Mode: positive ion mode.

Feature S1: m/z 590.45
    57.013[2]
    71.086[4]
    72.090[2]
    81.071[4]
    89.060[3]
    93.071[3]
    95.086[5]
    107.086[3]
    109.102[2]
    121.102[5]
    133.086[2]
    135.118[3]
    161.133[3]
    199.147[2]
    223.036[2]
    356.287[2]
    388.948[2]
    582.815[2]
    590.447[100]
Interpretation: Best ion formula, uncertain: C36H61O6+. The selected precursor is its M+1 isotope peak. (p = 0.67). Eluted at 505 s.

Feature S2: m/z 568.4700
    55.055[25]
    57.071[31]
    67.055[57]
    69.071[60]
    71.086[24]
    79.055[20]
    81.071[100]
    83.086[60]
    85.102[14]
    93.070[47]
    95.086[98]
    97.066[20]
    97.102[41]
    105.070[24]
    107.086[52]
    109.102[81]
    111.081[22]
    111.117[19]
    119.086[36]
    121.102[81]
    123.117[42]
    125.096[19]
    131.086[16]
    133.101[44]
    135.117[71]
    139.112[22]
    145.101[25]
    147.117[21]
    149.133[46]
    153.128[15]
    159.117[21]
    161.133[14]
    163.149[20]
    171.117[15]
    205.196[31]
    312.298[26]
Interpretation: By mass alone: 171.117 C13H15+, 153.128 C10H17O+, 139.112 C9H15O+, 131.086 C10H11+, 125.096 C8H13O+, 119.086 C9H11+, 111.117 C8H15+, 111.081 C7H11O+, 109.102 C8H13+, 107.086 C8H11+, 105.070 C8H9+, 97.102 C7H13+, 97.066 C6H9O+, 95.086 C7H11+, 93.070 C7H9+, 85.102 C6H13+, 83.086 C6H11+, 81.071 C6H9+, 79.055 C6H7+, 71.086 C5H11+, 69.071 C5H9+, 67.055 C5H7+, 57.071 C4H9+, 55.055 C4H7+. No formula scored well. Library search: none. Eluted at 505 s.

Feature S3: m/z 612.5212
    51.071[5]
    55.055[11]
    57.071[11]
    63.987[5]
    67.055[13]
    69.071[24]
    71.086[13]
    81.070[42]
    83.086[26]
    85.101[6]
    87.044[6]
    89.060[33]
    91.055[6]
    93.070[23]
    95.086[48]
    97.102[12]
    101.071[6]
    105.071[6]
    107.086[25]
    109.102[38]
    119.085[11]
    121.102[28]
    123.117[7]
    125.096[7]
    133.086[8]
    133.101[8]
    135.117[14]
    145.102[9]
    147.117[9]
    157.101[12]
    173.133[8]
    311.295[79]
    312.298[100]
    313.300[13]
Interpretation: By mass alone: 157.101 C12H13+, 125.096 C8H13O+, 119.085 C9H11+, 109.102 C8H13+, 107.086 C8H11+, 105.071 C8H9+, 101.071 C4H9N2O+, 97.102 C7H13+, 95.086 C7H11+, 93.070 C7H9+, 91.055 C7H7+, 89.060 C4H9O2+, 87.044 C4H7O2+, 85.101 C6H13+, 83.086 C6H11+, 81.070 C6H9+, 71.086 C5H11+, 69.071 C5H9+, 67.055 C5H7+, 57.071 C4H9+, 55.055 C4H7+. No formula scored well. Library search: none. Eluted at 506 s.

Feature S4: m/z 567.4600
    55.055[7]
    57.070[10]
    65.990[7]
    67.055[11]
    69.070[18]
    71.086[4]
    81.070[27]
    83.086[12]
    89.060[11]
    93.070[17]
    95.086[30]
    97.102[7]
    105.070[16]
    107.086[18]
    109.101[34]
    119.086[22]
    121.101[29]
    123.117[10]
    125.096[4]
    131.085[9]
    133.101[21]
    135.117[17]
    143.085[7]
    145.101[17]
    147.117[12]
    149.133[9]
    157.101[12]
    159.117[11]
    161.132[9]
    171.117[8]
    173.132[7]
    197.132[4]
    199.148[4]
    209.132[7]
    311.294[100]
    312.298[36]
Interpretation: By mass alone: 171.117 C13H15+, 157.101 C12H13+, 143.085 C11H11+, 131.085 C10H11+, 119.086 C9H11+, 109.101 C8H13+, 107.086 C8H11+, 105.070 C8H9+, 97.102 C7H13+, 95.086 C7H11+, 93.070 C7H9+, 89.060 C4H9O2+, 83.086 C6H11+, 81.070 C6H9+, 69.070 C5H9+, 67.055 C5H7+, 57.070 C4H9+, 55.055 C4H7+. No formula scored well. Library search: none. Eluted at 508 s.

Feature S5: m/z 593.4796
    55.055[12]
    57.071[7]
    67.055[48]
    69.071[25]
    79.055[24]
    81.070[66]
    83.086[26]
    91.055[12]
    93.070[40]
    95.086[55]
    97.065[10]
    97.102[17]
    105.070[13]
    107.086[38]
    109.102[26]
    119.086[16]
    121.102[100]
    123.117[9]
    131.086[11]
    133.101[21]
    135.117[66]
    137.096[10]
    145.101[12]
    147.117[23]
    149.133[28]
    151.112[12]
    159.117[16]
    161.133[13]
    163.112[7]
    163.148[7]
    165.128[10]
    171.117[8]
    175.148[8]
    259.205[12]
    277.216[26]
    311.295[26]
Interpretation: By mass alone: 171.117 C13H15+, 165.128 C11H17O+, 163.112 C11H15O+, 137.096 C9H13O+, 131.086 C10H11+, 119.086 C9H11+, 109.102 C8H13+, 107.086 C8H11+, 105.070 C8H9+, 97.102 C7H13+, 97.065 C6H9O+, 95.086 C7H11+, 93.070 C7H9+, 91.055 C7H7+, 83.086 C6H11+, 81.070 C6H9+, 79.055 C6H7+, 69.071 C5H9+, 67.055 C5H7+, 57.071 C4H9+, 55.055 C4H7+. No formula scored well. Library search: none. Eluted at 511 s.

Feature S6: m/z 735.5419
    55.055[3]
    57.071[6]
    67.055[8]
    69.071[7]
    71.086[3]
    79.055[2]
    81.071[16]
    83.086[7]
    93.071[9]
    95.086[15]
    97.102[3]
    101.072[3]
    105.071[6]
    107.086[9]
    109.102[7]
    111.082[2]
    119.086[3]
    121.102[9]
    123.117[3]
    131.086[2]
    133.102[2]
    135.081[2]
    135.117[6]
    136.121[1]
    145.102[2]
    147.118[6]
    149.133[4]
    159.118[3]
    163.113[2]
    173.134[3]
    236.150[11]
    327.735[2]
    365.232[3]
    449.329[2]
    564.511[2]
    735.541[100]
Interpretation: By mass alone: 163.113 C11H15O+, 135.081 C9H11O+, 131.086 C10H11+, 119.086 C9H11+, 109.102 C8H13+, 107.086 C8H11+, 105.071 C8H9+, 101.072 C4H9N2O+, 97.102 C7H13+, 95.086 C7H11+, 83.086 C6H11+, 81.071 C6H9+, 79.055 C6H7+, 69.071 C5H9+. No formula scored well. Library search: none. Eluted at 511 s.

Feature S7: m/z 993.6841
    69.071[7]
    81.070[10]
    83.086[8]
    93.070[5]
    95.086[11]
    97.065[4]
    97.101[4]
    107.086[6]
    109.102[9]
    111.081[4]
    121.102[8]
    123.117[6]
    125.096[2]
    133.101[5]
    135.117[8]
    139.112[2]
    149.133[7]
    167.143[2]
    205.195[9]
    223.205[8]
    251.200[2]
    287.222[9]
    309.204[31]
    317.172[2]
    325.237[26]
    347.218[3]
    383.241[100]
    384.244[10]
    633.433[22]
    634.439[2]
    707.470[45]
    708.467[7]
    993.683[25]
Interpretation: By mass alone: 109.102 C8H13+, 107.086 C8H11+, 95.086 C7H11+, 93.070 C7H9+, 83.086 C6H11+, 81.070 C6H9+, 69.071 C5H9+. No formula scored well. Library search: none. Eluted at 512 s.

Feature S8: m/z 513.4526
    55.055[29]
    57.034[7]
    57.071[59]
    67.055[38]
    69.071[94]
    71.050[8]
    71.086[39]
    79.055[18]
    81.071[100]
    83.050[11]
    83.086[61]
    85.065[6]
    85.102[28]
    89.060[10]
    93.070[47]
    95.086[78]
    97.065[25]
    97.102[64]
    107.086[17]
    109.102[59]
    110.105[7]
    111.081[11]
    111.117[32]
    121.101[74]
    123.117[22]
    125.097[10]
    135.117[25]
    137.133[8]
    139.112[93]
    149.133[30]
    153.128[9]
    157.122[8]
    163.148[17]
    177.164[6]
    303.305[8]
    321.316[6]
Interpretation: By mass alone: 157.122 C9H17O2+, 153.128 C10H17O+, 139.112 C9H15O+, 137.133 C10H17+, 125.097 C8H13O+, 111.117 C8H15+, 111.081 C7H11O+, 109.102 C8H13+, 107.086 C8H11+, 97.102 C7H13+, 97.065 C6H9O+, 95.086 C7H11+, 93.070 C7H9+, 89.060 C4H9O2+, 85.102 C6H13+, 85.065 C5H9O+, 83.086 C6H11+, 83.050 C5H7O+, 81.071 C6H9+, 79.055 C6H7+, 71.086 C5H11+, 71.050 C4H7O+, 69.071 C5H9+, 67.055 C5H7+, 57.071 C4H9+, 57.034 C3H5O+, 55.055 C4H7+. No formula scored well. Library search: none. Eluted at 514 s.

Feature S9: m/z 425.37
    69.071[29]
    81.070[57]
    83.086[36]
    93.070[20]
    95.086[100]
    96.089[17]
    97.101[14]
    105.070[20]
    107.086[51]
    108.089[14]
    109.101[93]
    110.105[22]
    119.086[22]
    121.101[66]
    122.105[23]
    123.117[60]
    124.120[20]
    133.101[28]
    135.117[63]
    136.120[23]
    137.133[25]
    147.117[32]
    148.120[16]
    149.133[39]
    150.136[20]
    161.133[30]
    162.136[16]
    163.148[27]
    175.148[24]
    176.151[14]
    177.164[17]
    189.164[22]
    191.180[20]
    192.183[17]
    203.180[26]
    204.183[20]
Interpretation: By mass alone: 137.133 C10H17+, 119.086 C9H11+, 109.101 C8H13+, 107.086 C8H11+, 105.070 C8H9+, 97.101 C7H13+, 95.086 C7H11+, 93.070 C7H9+, 83.086 C6H11+, 81.070 C6H9+, 69.071 C5H9+. No formula scored well. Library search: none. Eluted at 514 s.

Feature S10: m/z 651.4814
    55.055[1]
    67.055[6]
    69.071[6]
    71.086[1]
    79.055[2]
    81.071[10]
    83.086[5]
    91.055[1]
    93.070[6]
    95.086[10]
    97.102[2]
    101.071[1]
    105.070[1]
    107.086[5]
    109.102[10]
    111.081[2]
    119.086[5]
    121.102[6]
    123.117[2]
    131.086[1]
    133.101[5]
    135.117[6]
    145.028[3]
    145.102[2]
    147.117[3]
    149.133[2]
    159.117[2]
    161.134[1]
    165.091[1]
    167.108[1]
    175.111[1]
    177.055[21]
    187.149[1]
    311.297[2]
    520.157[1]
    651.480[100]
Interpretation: By mass alone: 131.086 C10H11+, 119.086 C9H11+, 111.081 C7H11O+, 109.102 C8H13+, 107.086 C8H11+, 105.070 C8H9+, 101.071 C4H9N2O+, 97.102 C7H13+, 95.086 C7H11+, 93.070 C7H9+, 91.055 C7H7+, 83.086 C6H11+, 81.071 C6H9+, 79.055 C6H7+, 71.086 C5H11+, 69.071 C5H9+, 67.055 C5H7+, 55.055 C4H7+. No formula scored well. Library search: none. Eluted at 515 s.

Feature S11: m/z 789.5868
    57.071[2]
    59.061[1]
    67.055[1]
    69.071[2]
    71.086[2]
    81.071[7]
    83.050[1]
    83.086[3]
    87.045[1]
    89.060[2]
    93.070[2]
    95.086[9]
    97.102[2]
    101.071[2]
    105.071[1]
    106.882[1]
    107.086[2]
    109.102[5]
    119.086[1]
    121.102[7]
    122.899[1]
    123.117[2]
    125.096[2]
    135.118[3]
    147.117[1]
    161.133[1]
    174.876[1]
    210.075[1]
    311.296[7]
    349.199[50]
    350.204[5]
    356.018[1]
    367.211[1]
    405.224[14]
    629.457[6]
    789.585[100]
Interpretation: By mass alone: 109.102 C8H13+, 95.086 C7H11+, 83.086 C6H11+, 81.071 C6H9+. No formula scored well. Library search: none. Eluted at 515 s.

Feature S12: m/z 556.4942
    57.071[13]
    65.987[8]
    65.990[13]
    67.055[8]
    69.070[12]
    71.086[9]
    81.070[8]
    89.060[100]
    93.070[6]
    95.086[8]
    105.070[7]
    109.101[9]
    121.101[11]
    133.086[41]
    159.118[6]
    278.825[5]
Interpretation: By mass alone: 109.101 C8H13+, 105.070 C8H9+, 95.086 C7H11+, 93.070 C7H9+, 89.060 C4H9O2+, 81.070 C6H9+, 71.086 C5H11+, 69.070 C5H9+, 67.055 C5H7+, 57.071 C4H9+. No formula scored well. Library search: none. Eluted at 515 s.

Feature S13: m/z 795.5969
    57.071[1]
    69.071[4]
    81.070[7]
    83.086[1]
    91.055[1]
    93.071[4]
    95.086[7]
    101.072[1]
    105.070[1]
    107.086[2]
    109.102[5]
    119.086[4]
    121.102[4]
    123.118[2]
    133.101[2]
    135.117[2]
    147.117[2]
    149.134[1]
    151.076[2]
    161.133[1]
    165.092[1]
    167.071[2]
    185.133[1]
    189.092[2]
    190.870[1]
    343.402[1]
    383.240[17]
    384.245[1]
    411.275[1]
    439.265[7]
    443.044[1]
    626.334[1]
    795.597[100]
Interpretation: By mass alone: 151.076 C9H11O2+, 119.086 C9H11+, 107.086 C8H11+, 105.070 C8H9+, 101.072 C4H9N2O+, 95.086 C7H11+, 93.071 C7H9+, 91.055 C7H7+, 83.086 C6H11+, 81.070 C6H9+, 69.071 C5H9+, 57.071 C4H9+. No formula scored well. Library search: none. Eluted at 516 s.

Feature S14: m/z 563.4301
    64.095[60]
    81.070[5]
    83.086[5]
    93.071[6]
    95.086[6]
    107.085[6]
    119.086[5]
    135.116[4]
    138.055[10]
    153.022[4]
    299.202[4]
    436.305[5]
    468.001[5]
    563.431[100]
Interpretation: By mass alone: 138.055 C7H8NO2+, 119.086 C9H11+, 107.085 C8H11+, 95.086 C7H11+, 93.071 C7H9+, 83.086 C6H11+, 81.070 C6H9+. No formula scored well. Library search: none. Eluted at 517 s.

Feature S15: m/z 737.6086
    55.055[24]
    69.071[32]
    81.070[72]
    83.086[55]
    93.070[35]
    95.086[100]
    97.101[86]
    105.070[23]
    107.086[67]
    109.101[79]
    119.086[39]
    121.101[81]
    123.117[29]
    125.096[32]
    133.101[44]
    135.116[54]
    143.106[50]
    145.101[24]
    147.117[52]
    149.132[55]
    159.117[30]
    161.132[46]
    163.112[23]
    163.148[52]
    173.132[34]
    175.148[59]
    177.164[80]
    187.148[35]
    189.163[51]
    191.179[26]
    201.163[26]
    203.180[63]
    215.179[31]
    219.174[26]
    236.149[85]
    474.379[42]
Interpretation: By mass alone: 119.086 C9H11+, 109.101 C8H13+, 107.086 C8H11+, 105.070 C8H9+, 97.101 C7H13+, 95.086 C7H11+, 93.070 C7H9+, 83.086 C6H11+, 81.070 C6H9+, 69.071 C5H9+, 55.055 C4H7+. No formula scored well. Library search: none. Eluted at 517 s.

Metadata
Species: Euphorbiaceae
Instrument: Q-Exactive Plus
Preparation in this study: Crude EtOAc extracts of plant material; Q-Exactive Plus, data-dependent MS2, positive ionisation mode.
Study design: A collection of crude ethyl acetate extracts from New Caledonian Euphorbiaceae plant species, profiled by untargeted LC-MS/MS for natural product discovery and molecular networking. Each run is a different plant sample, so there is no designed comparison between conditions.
Material: plant crude extract
Extract: ethyl acetate
Setting: New Caledonia
Method: Q-Exactive Plus, ddMS2, positive mode
Title: New Caledonian Euphorbiaceae part1
Keywords: euphorbiaceae, new-caledonia
